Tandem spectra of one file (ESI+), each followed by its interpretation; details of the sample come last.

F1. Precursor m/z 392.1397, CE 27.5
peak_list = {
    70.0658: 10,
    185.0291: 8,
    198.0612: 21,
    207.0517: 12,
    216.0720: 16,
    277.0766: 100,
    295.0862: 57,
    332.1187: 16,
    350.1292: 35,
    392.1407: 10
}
Mass differences fit C2H2O to 350.1292, C2H4O2 to 332.1187. No formula scored well. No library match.

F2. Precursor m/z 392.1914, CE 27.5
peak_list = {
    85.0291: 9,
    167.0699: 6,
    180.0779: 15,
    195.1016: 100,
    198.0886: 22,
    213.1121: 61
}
Tentatively COc1cc(CCOC2OC(CO)C(O)C(O)C2O)cc(OC)c1OC or a related isomer (C17H26O9, [M+NH4]+). (p = 0.50).
Chance of each structure for C17H26O9 [M+NH4]+: COc1cc(CCOC2OC(CO)C(O)C(O)C2O)cc(OC)c1OC: 0.21; none of these: 0.79
Assigned peaks: 213.1121: C11H17O4+; 198.0886: C10H14O4+•; 195.1016: C11H15O3+; 180.0779: C10H12O3+•; 167.0699: C9H11O3+; 85.0291: C4H5O2+

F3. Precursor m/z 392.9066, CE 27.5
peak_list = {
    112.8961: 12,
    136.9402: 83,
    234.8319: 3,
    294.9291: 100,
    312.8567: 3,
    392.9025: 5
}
Reads as inorganic or metal-containing ion. (p = 0.80).

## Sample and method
Organism listed for the study: Taxus wallichiana var. chinensis
Mass spectrometer: Q Exactive
Study: Reference metabolome of Taxus wallichiana var. chinensis, several tissues, redundant spectra removed
